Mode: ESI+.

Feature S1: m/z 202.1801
strong (>30%): 202.180 [C11H24NO2+ precursor]
medium (5-30%): 62.060 [C2H8NO+] 102.091 [C5H12NO+]
weak (<5%): 57.070 85.065 [C5H9O+] 100.076 [C5H10NO+] 103.095 114.055 123.117 [C9H15+ (C2H9NO2 lost)] 130.008 133.007 146.118 [C7H16NO2+ (C4H8 lost)] 148.018 151.018 161.002 178.975 179.013
ID: Likely 4-Hydroxy-1-(2-hydroxyethyl)-2,2,6,6-tetramethylpiperidine, CC1(C)CC(O)CC(C)(C)N1CCO (C11H23NO2, [M+H]+). Likely class: Piperidines. RT = 22 s.
Candidates for C11H23NO2 [M+H]+, with the chance of each: 4-Hydroxy-1-(2-hydroxyethyl)-2,2,6,6-tetramethylpiperidine, CC1(C)CC(O)CC(C)(C)N1CCO 76%; 1-(2-hydroxyethyl)-2,2,5,6-tetramethylpiperidin-4-ol, CC1C(O)CC(C)(C)N(CCO)C1C 4%; 1-(2-hydroxyethyl)-2,2,5,5-tetramethylpiperidin-4-ol, CC1(C)CN(CCO)C(C)(C)CC1O 4%; something else 16%

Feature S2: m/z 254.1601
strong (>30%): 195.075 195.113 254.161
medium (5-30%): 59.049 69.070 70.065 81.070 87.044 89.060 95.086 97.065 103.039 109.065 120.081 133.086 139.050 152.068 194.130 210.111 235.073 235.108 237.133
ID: Fragments with one fitting formula: 139.050 C6H7N2O2+, 133.086 C6H13O3+, 89.060 C4H9O2+, 59.049 C3H7O+. RT = 28 s

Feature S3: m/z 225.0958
strong (>30%): 150.064 [C5H9N3NaO+ (C2H5NO2 lost)] 165.063 [C6H10N2NaO2+ (CH4N2O lost)] 225.095 [C7H14N4NaO3+ precursor]
medium (5-30%): 73.028 [C3H5O2+] 74.060 [C3H8NO+] 83.021 85.028 [C4H5O2+] 86.060 [C4H8NO+] 87.044 [C4H7O2+] 97.028 [C5H5O2+] 99.044 [C5H7O2+] 161.971 162.007 164.081 165.090 180.077 185.039 188.091 203.039 206.102 207.104 207.137
ID: Ion formula probably C7H14N4NaO3+. A better scan would help confirm this. RT = 20 s

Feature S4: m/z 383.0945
strong (>30%): 383.094 [C15H20NaO10+ precursor]
medium (5-30%): 185.042 [C6H10NaO5+] 221.042 [C9H10NaO5+] 252.071
weak (<5%): 67.054 [C5H7+] 70.065 86.096 97.065 [C6H9O+] 110.071 116.071 120.080 123.080 [C8H11O+] 139.050 140.068 156.076 166.086 184.074 204.066 220.071 221.076 250.130 261.713
ID: Ion C15H20NaO10+, likely [M+Na]+ of C15H20O10; structure open. A better scan would help confirm this. RT = 30 s

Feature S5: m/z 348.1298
strong (>30%): 216.088 [C10H10N5O+] 303.108 [C14H15N4O4+ (CH3NO lost)] 348.130 [C15H18N5O5+ precursor]
medium (5-30%): 151.075 [C9H11O2+] 176.082 [C9H10N3O+] 203.092 [C10H11N4O+] 214.061 [C11H8N3O2+] 259.082 [C12H11N4O3+ (C3H7NO2 lost)] 277.093 [C12H13N4O4+ (C3H5NO lost)]
weak (<5%): 70.065 72.081 84.081 85.028 [C4H5O2+] 86.096 113.060 [C6H9O2+] 118.086 [C5H12NO2+] 188.082 [C10H10N3O+] 217.092 231.087 [C11H11N4O2+] 304.112
ID: Likely Kinetin Riboside, OCC1OC(n2cnc3c(NCc4ccco4)ncnc32)C(O)C1O or a close isomer (C15H17N5O5, [M+H]+). RT = 30 s.
Candidates for C15H17N5O5 [M+H]+, with the chance of each: Kinetin Riboside, OCC1OC(n2cnc3c(NCc4ccco4)ncnc32)C(O)C1O 47%; CC#Cc1nc(N)c2c(C(N)=O)cn(C3OC(CO)C(O)C3O)c2n1 6%; something else 47%

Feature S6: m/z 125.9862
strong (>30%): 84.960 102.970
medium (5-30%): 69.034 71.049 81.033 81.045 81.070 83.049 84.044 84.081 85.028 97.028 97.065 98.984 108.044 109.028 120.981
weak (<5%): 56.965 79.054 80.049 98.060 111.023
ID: Reads as calcium adduct ion (CaC3H4NO2+). RT = 19 s

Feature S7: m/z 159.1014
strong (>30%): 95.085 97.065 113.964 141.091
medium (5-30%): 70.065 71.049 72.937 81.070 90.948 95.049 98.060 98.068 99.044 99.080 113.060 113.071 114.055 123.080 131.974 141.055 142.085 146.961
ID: Neutral losses: H2O to 141.091, 2 H2O to 123.080, C2H6O to 113.060, CH2O2 + H2O to 95.085. Fragments with one fitting formula: 141.091 C8H13O2+, 114.055 C5H8NO2+, 113.071 C5H9N2O+, 113.060 C6H9O2+, 99.080 C6H11O+, 99.044 C5H7O2+, 98.060 C5H8NO+, 97.065 C6H9O+, 95.085 C7H11+, 81.070 C6H9+, 71.049 C4H7O+. RT = 28 s

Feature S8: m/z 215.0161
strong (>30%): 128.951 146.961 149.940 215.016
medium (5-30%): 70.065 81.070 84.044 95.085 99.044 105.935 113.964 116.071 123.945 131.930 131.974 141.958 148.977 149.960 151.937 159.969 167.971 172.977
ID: Likely inorganic or metal-containing ion. RT = 23 s

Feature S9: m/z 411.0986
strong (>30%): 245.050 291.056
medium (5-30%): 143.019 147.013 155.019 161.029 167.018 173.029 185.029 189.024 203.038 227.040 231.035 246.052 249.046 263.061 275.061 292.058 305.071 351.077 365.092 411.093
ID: Neutral losses: C6H10O5 to 249.046, C6H12O6 to 231.035. RT = 19 s

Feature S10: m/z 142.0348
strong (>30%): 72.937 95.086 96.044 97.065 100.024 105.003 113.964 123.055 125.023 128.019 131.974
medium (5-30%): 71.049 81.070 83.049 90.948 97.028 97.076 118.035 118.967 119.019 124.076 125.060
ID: Neutral losses: C2H2O to 100.024. RT = 20 s

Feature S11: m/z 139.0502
strong (>30%): 121.039 [C6H5N2O+ (H2O lost)]
medium (5-30%): 97.065 122.043 139.050 [C6H7N2O2+ precursor]
weak (<5%): 56.965 74.096 83.049 93.070 95.049 111.044 111.080 112.076 116.972 121.063
ID: Tentatively Urocanic acid, O=C(O)C=Cc1cnc[nH]1 (C6H6N2O2, [M+H]+). RT = 26 s.
Candidates for C6H6N2O2 [M+H]+, with the chance of each: Urocanic acid, O=C(O)C=Cc1cnc[nH]1 64%; something else 36%

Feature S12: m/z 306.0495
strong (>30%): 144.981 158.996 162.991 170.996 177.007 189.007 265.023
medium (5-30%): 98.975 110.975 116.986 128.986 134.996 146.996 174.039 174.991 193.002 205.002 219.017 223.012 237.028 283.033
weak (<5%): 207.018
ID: Likely metal adduct ion. RT = 18 s

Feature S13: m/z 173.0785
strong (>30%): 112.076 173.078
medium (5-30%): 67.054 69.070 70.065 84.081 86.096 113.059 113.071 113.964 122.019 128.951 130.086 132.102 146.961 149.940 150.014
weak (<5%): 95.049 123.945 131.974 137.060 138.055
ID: Fragments with one fitting formula: 113.071 C5H9N2O+, 70.065 C4H8N+. RT = 27 s

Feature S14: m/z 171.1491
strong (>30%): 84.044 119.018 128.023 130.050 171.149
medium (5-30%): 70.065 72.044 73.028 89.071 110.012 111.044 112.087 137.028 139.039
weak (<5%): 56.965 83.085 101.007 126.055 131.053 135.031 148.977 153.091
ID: Ion formula probably C9H19N2O+. Some main peaks are unassigned, so the spectrum may be mixed. RT = 21 s

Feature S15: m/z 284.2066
strong (>30%): 89.060 [C4H9O2+] 133.086 [C6H13O3+] 152.057 239.149 [C10H23O6+ (C2H7N lost)]
medium (5-30%): 151.096 [C6H15O4+] 177.112 240.152
weak (<5%): 70.065 95.085 99.044 121.040 139.050 153.041 195.122 253.086 266.141 284.209 [C12H30NO6+ precursor]
ID: Ion formula probably C12H30NO6+. RT = 28 s.
Candidates for C12H26O6 [M+NH4]+, with the chance of each: 3,6,9,12,15-Pentaoxaheptadecan-1-ol, CCOCCOCCOCCOCCOCCO 26%; something else 74%

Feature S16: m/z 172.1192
strong (>30%): 70.065 [C4H8N+] 112.076 112.087 [C5H10N3+ (CH4N2O lost)]
medium (5-30%): 69.070 72.044 [C3H6NO+] 84.044 [C4H6NO+ (C2H8N4 lost)] 86.096 89.071 [C3H9N2O+ (C3H5N3 lost)] 95.085 113.071 [C5H9N2O+ (CH5N3 lost)] 119.018 126.055 128.023 128.951 130.050 130.086 131.053 146.961 148.977 149.940 150.014 172.119 [C6H14N5O+ precursor]
ID: Ion C6H14N5O+, likely [M+H]+ of C6H13N5O; structure open. RT = 23 s

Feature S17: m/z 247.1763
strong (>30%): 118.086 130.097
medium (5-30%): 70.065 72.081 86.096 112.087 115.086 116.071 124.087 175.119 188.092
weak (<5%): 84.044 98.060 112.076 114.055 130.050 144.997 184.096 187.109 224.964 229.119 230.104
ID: Fragments with one fitting formula: 130.097 C5H12N3O+, 118.086 C5H12NO2+, 116.071 C5H10NO2+, 115.086 C5H11N2O+, 112.087 C5H10N3+, 86.096 C5H12N+, 72.081 C4H10N+, 70.065 C4H8N+. Formula candidates: C10H23N4O3+ (score 0.25, explains 80%). RT = 22 s

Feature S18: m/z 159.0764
strong (>30%): 70.065 [C4H8N+ (C2H3NO3 lost)] 113.071 [C5H9N2O+ (CH2O2 lost)] 114.055 [C5H8NO2+ (CH3NO lost)] 128.019 159.076 [C6H11N2O3+ precursor]
medium (5-30%): 72.081 [C4H10N+ (C2HNO3 lost)] 81.070 85.028 [C4H5O2+ (C2H6N2O lost)] 95.085 96.044 [C5H6NO+ (CH5NO2 lost)] 97.065 98.060 [C5H8NO+ (CH3NO2 lost)] 99.044 [C5H7O2+ (CH4N2O lost)] 99.055 [C4H7N2O+ (C2H4O2 lost)] 101.040 113.964 114.091 115.086 [C5H11N2O+ (CO2 lost)] 116.070 [C5H10NO2+ (HNCO lost)] 131.974 141.091 146.030
ID: Ion C6H11N2O3+, likely [M+H]+ of C6H10N2O3; structure open. RT = 20 s

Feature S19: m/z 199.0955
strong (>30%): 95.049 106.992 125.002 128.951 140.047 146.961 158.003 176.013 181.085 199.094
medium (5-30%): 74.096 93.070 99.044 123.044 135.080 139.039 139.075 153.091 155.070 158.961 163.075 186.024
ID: Neutral losses: H2O to 181.085, CH2O2 to 153.091, C2H4O2 to 139.075, CH2O2 + H2O to 135.080. Fragments with one fitting formula: 155.070 C8H11O3+, 139.075 C8H11O2+, 139.039 C7H7O3+, 135.080 C9H11O+, 123.044 C7H7O2+, 99.044 C5H7O2+, 95.049 C6H7O+, 93.070 C7H9+. RT = 27 s

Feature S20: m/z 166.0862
strong (>30%): 120.081 [C8H10N+ phenylalanine immonium]
medium (5-30%): 84.960 100.023 109.028 [C6H5O2+ (C3H7N lost)] 121.084 123.044 [C7H7O2+ (C2H5N lost)] 166.086 [C9H12NO2+ precursor]
weak (<5%): 102.970 103.054 105.033 [C7H5O+ (C2H7NO lost)] 107.049 119.049 120.981 131.049 149.060
ID: Likely Phenylalanine, NC(Cc1ccccc1)C(=O)O (C9H11NO2, [M+H]+). RT = 24 s.
Candidates for C9H11NO2 [M+H]+, with the chance of each: Phenylalanine, NC(Cc1ccccc1)C(=O)O 81%; something else 19%

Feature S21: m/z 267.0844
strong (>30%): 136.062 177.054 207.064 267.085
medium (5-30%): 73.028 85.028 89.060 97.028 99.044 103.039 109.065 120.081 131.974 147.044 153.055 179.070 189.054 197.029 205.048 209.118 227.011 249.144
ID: Neutral losses: C2H4O2 to 207.064. Fragments with one fitting formula: 153.055 C8H9O3+, 136.062 C5H6N5+, 120.081 C8H10N+, 109.065 C7H9O+, 103.039 C4H7O3+, 99.044 C5H7O2+, 97.028 C5H5O2+, 89.060 C4H9O2+, 85.028 C4H5O2+, 73.028 C3H5O2+. RT = 29 s

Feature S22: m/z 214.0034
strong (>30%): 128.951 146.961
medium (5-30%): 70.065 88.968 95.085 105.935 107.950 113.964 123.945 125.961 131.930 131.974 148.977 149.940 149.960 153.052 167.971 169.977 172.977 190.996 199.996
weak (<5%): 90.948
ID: Likely inorganic or metal-containing ion. RT = 26 s

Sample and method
Source given for the study: built environment
Instrument: Q Exactive
Run details: material: metal surface swab; surface location: stair_handrail; setting: office building; extract: 50% ethanol; method: C18 positive ESI Q Exactive Plus
Dataset: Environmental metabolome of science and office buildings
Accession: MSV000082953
